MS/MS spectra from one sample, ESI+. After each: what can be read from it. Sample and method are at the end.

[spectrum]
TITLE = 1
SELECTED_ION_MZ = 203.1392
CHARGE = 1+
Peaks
56.072 (3.0)
69.070 (4.6) C5H9+
86.096 (100.0) C5H12N+
127.144 (4.1)
142.156 (3.8)
148.977 (4.7)
171.068 (4.6)
174.091 (10.5)
186.091 (19.0)
Annotation: Ion C9H19N2O3+, likely [M+H]+ of C9H18N2O3; structure open. Likely class: Carboxylic acids and derivatives. Elutes at 74 s.
Chance of each structure for C9H18N2O3 [M+H]+: Leu-ala, CC(C)CC(N)C(=O)NC(C)C(=O)O 0.43; Ala-Ile, CCC(C)C(NC(=O)C(C)N)C(=O)O 0.09; H-ile-ala-oh, CCC(C)C(N)C(=O)NC(C)C(=O)O 0.06; Ala-Leu, CC(C)CC(NC(=O)C(C)N)C(=O)O 0.04; 2-[[(2S)-2-aminohexanoyl]amino]propanoic acid, CCCCC(N)C(=O)NC(C)C(=O)O 0.04; something else 0.34

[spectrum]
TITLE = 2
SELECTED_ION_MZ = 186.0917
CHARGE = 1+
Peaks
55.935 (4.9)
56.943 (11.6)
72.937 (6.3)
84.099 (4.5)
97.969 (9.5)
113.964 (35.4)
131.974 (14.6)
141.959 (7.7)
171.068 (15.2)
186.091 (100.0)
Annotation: Ion formula C12H12NO+; adduct and structure open. This ion alone may not settle the call. Elutes at 82 s.

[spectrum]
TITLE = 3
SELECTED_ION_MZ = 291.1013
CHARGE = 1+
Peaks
57.034 (3.4)
73.011 (74.5) C3H5S+
74.006 (6.0) C2H4NS+
84.044 (66.7) C4H6NO+
85.028 (6.4) C4H5O2+
101.060 (4.4) C5H9O2+
129.055 (56.5) C6H9O3+
130.050 (11.3) C5H8NO3+
145.032 (100.0) C6H9O2S+
162.058 (29.4) C6H12NO2S+
228.069 (3.3)
274.073 (3.2)
291.101 (12.8) C11H19N2O5S+ (precursor)
Annotation: Tentatively CC=CSCC(NC(=O)CCC(N)C(=O)O)C(=O)O (C11H18N2O5S, [M+H]+). Likely class: Carboxylic acids and derivatives. Elutes at 173 s.
Chance of each structure for C11H18N2O5S [M+H]+: CC=CSCC(NC(=O)CCC(N)C(=O)O)C(=O)O 0.62; something else 0.38

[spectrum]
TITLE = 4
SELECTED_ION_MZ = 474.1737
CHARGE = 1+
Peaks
70.065 (7.5) C4H8N+
132.045 (20.4) C8H6NO+
151.062 (5.8) C6H7N4O+
167.835 (4.4)
202.097 (5.2) C11H12N3O+
206.952 (5.4)
259.120 (11.4) C13H15N4O2+
284.113 (5.4) C13H18NO6+
302.125 (14.1) C14H16N5O3+
345.130 (100.0) C15H17N6O4+
396.291 (4.9)
410.086 (5.3)
474.173 (20.3) C20H24N7O7+ (precursor)
Annotation: Tentatively Folinic acid, Nc1nc(=O)c2c([nH]1)NCC(CNc1ccc(C(=O)NC(CCC(=O)O)C(=O)O)cc1)N2C=O (C20H23N7O7, [M+H]+). Likely class: Carboxylic acids and derivatives. Elutes at 179 s.
Chance of each structure for C20H23N7O7 [M+H]+: Folinic acid, Nc1nc(=O)c2c([nH]1)NCC(CNc1ccc(C(=O)NC(CCC(=O)O)C(=O)O)cc1)N2C=O 0.56; CN1C(=O)c2nc(N)nc(=O)n2CC1CNc1ccc(C(=O)NC(CCC(=O)O)C(=O)O)cc1 0.15; 10-Formyltetrahydrofolate, Nc1nc2c(c(=O)[nH]1)NC(CN(C=O)c1ccc(C(=O)NC(CCC(=O)O)C(=O)O)cc1)CN2 0.05; Nc1nc(O)c2c(n1)NC(CNc1ccc(C(=O)NC(CCC(=O)O)C(=O)O)cc1)CN2C=O 0.05; something else 0.19

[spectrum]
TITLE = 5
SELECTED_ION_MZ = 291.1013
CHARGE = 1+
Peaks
55.018 (12.6) C3H3O+
58.065 (12.4) C3H8N+
73.011 (40.2) C3H5S+
84.044 (69.9) C4H6NO+
99.026 (12.5) C5H7S+
116.053 (9.9) C5H10NS+
130.050 (15.4) C5H8NO3+
145.032 (100.0) C6H9O2S+
162.058 (56.2) C6H12NO2S+
170.081 (3.2)
228.069 (3.7)
274.074 (4.1) C11H16NO5S+ loss of NH3
291.101 (13.2) C11H19N2O5S+ (precursor)
Annotation: Tentatively CC=CSCC(NC(=O)CCC(N)C(=O)O)C(=O)O (C11H18N2O5S, [M+H]+). Likely class: Carboxylic acids and derivatives. Elutes at 193 s.
Chance of each structure for C11H18N2O5S [M+H]+: CC=CSCC(NC(=O)CCC(N)C(=O)O)C(=O)O 0.66; something else 0.34

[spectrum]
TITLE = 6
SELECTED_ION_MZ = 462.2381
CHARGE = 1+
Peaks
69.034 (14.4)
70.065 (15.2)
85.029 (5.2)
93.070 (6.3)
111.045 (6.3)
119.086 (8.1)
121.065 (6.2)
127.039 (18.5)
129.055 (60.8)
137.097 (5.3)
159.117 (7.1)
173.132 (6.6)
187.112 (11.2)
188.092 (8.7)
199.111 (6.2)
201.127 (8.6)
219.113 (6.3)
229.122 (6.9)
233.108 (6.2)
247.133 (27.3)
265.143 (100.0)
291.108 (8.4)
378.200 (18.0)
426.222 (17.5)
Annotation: Fragments with one fitting formula: 173.132 C13H17+, 159.117 C12H15+, 129.055 C6H9O3+, 127.039 C6H7O3+, 121.065 C8H9O+, 119.086 C9H11+, 111.045 C6H7O2+, 93.070 C7H9+, 85.029 C4H5O2+, 70.065 C4H8N+, 69.034 C4H5O+. Possible markers: 70.065 (proline immonium). Elutes at 203 s.

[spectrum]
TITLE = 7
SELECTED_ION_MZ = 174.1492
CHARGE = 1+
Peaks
55.055 (16.0) C4H7+
57.070 (5.2) C4H9+
67.054 (4.3) C5H7+
69.070 (26.0) C5H9+
79.054 (4.5) C6H7+ loss of C3H13NO2
93.070 (9.4) C7H9+ loss of C2H11NO2
95.085 (6.2) C7H11+ loss of C2H9NO2
97.065 (6.6) C6H9O+ loss of C3H11NO
97.101 (10.7) C7H13+ loss of C2H7NO2
121.102 (6.1) C9H13+ loss of 2 H2O + NH3
139.112 (3.8)
156.138 (100.0) C9H18NO+ loss of H2O
174.149 (40.0) C9H20NO2+ (precursor)
Annotation: Tentatively 9-aminononanoic acid, NCCCCCCCCC(=O)O (C9H19NO2, [M+H]+). Elutes at 209 s.
Chance of each structure for C9H19NO2 [M+H]+: 9-aminononanoic acid, NCCCCCCCCC(=O)O 0.67; something else 0.33

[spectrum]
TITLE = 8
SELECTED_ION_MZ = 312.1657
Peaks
55.042 (6.2)
61.029 (7.6) C2H5O2+
69.034 (13.4) C4H5O+
69.070 (7.5) C5H9+
73.028 (21.0) C3H5O2+
81.034 (7.9) C5H5O+
85.028 (89.6) C4H5O2+
87.080 (17.6) C5H11O+
97.028 (17.9) C5H5O2+
99.044 (100.0) C5H7O2+
100.850 (5.7)
109.028 (8.5) C6H5O2+
109.063 (7.7)
117.055 (10.9) C5H9O3+
127.039 (16.8) C6H7O3+
133.086 (13.0) C6H13O3+
137.914 (6.1)
145.050 (57.3) C6H9O4+
161.081 (16.4) C7H13O4+
163.060 (14.3) C6H11O5+
193.073 (12.4) C10H11NO3+•
194.080 (61.5)
249.132 (34.6)
267.143 (37.7) C11H23O7+ loss of CH3NO
Annotation: Best ion formula, uncertain: C12H26NO8+. Elutes at 210 s.
Chance of each structure: CCCCC(O)C(=O)OCC1OC(O)C(O)C(O)C1O as [M+NH4]+ 0.13; NCCOCCOCCOC1OC(CO)C(O)C(O)C1O as [M+H]+ 0.09; ethyl 3-O-glucopyranosyl-butanoate, CCOC(=O)CC(C)OC1OC(CO)C(O)C(O)C1O as [M+NH4]+ 0.07; something else 0.71

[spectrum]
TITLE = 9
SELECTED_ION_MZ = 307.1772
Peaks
53.921 (4.0)
58.928 (3.8)
72.081 (8.0) C4H10N+
88.968 (5.1)
114.103 (14.6) C5H12N3+ from *CCCCNC(=N)N
117.033 (7.9) C8H5O+
130.065 (13.2) C9H8N+
145.028 (54.0) C9H5O2+
158.061 (9.7) C10H8NO+
177.055 (100.0) C10H9O3+ feruloyl acylium
290.149 (9.5) C15H20N3O3+ loss of NH3
307.176 (79.6) C15H23N4O3+ (precursor)
Annotation: Likely Feruloyl agmatine, COc1cc(C=CC(=O)NCCCCNC(=N)N)ccc1O (C15H22N4O3, [M+H]+). Likely class: Cinnamic acids and derivatives. Elutes at 215 s.
Chance of each structure for C15H22N4O3 [M+H]+: Feruloyl agmatine, COc1cc(C=CC(=O)NCCCCNC(=N)N)ccc1O 0.76; something else 0.24

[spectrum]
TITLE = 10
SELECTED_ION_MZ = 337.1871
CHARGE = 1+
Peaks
72.081 (4.3) C4H10N+
91.054 (12.2) C7H7+
114.102 (13.8) C5H12N3+
115.087 (4.3) C5H11N2O+
119.049 (33.2) C8H7O+
130.065 (3.5)
131.129 (4.9) C5H15N4+
147.044 (25.9) C9H7O2+
157.039 (4.8) C9H5N2O+
175.039 (62.0) C10H7O3+
179.070 (3.6)
207.065 (100.0) C11H11O4+
232.034 (3.0)
278.139 (5.0) C15H20NO4+ loss of CH5N3
320.161 (6.0) C16H22N3O4+ loss of NH3
337.187 (98.6) C16H25N4O4+ (precursor)
Annotation: Tentatively Sinapoylagmatine, COc1cc(C=CC(=O)NCCCCN=C(N)N)cc(OC)c1O (C16H24N4O4, [M+H]+). Likely class: Cinnamic acids and derivatives. Elutes at 217 s.
Chance of each structure for C16H24N4O4 [M+H]+: Sinapoylagmatine, COc1cc(C=CC(=O)NCCCCN=C(N)N)cc(OC)c1O 0.64; something else 0.36

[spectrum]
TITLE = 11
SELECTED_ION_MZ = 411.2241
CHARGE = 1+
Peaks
69.070 (6.5) C5H9+
70.065 (53.4) C4H8N+
84.045 (14.0) C4H6NO+
86.096 (100.0) C5H12N+
181.097 (20.7) C9H13N2O2+
203.139 (26.5) C9H19N2O3+
209.093 (13.1) C10H13N2O3+
294.181 (5.3) C15H24N3O3+
Annotation: Ion C19H31N4O6+, likely [M+H]+ of C19H30N4O6; structure open. Likely class: Polypeptides. Elutes at 229 s.
Chance of each structure for C19H30N4O6 [M+H]+: CCC(C)C(NC(=O)C1CCCN1C(=O)C1CCC(=O)N1)C(=O)NC(C)C(=O)O (in silico) 0.06; CC(C)CC(NC(=O)C1CCCN1C(=O)C1CCC(=O)N1)C(=O)NC(C)C(=O)O (in silico) 0.04; something else 0.90

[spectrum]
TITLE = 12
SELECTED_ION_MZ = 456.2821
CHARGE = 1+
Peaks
69.070 (6.3) C5H9+
70.065 (39.6) C4H8N+
84.044 (7.6) C4H6NO+
86.097 (100.0) C5H12N+
133.061 (4.1) C4H9N2O3+
181.097 (19.6) C9H13N2O2+
203.139 (40.1) C9H19N2O3+
209.092 (7.4) C10H13N2O3+
294.182 (9.4) C15H24N3O3+
411.223 (8.4) C19H31N4O6+ loss of C2H7N
Annotation: Best ion formula, uncertain: C21H38N5O6+. Elutes at 229 s.

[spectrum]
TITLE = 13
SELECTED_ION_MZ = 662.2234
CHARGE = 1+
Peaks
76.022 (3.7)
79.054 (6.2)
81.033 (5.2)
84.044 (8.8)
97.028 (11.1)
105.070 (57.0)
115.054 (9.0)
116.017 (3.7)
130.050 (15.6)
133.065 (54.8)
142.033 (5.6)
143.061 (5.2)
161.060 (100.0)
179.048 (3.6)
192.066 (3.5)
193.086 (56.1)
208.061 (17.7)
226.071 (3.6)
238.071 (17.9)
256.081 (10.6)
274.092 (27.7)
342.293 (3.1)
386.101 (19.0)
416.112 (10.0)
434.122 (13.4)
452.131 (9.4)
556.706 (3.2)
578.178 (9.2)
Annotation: Fragments with one fitting formula: 143.061 C9H7N2+, 130.050 C5H8NO3+, 115.054 C9H7+, 105.070 C8H9+, 97.028 C5H5O2+, 84.044 C4H6NO+, 81.033 C5H5O+, 79.054 C6H7+. Tentative formulas, best first: C35H36NO12+, score 0.46. Elutes at 234 s.

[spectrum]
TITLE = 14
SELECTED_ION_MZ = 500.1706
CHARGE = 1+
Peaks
58.995 (3.1)
76.022 (30.1) C2H6NS+
79.054 (4.7) C6H7+
84.044 (7.8) C4H6NO+
103.054 (5.3) C8H7+
105.070 (55.6) C8H9+
115.054 (10.8) C9H7+
116.016 (5.8) C4H6NOS+
118.041 (4.0)
130.050 (4.7) C5H8NO3+
133.065 (55.5) C9H9O+
143.061 (5.8) C9H7N2+
144.011 (4.8) C5H6NO2S+
161.060 (100.0) C10H9O2+
162.022 (13.3) C5H8NO3S+
179.049 (29.4)
193.086 (75.9) C11H13O3+
233.059 (8.2)
308.091 (48.7)
Annotation: Tentatively S-sinapylglutathione, COc1cc(C=CCSCC(NC(=O)CCC(N)C(=O)O)C(=O)NCC(=O)O)cc(OC)c1O or a related isomer (C21H29N3O9S, [M+H]+). Likely class: Carboxylic acids and derivatives. Elutes at 234 s.
Chance of each structure for C21H29N3O9S [M+H]+: S-sinapylglutathione, COc1cc(C=CCSCC(NC(=O)CCC(N)C(=O)O)C(=O)NCC(=O)O)cc(OC)c1O 0.43; sinapyl-glutathione, COc1cc(C=CCNC(CCC(=O)NC(CS)C(=O)NCC(=O)O)C(=O)O)cc(OC)c1O 0.06; something else 0.51

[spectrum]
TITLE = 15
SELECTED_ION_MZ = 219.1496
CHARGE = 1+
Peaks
66.055 (4.9)
72.081 (12.2) C4H10N+
103.054 (16.3) C8H7+
115.062 (5.1)
131.049 (100.0) C9H7O+ loss of C4H12N2
197.943 (6.4)
202.083 (6.1)
202.123 (36.3) C13H16NO+ loss of NH3
219.149 (26.8) C13H19N2O+ (precursor)
Annotation: Tentatively Cinnamoyl putrescin, NCCCCNC(=O)C=Cc1ccccc1 (C13H18N2O, [M+H]+). Likely class: Cinnamic acids and derivatives. Elutes at 235 s.
Chance of each structure for C13H18N2O [M+H]+: Cinnamoyl putrescin, NCCCCNC(=O)C=Cc1ccccc1 0.67; something else 0.33

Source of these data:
Species: Homo sapiens
MS platform: Q Exactive
Clinical group: cystic fibrosis
Title: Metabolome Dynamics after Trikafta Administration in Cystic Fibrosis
Tags: Cystic fibrosis, TRIKAFTA
MassIVE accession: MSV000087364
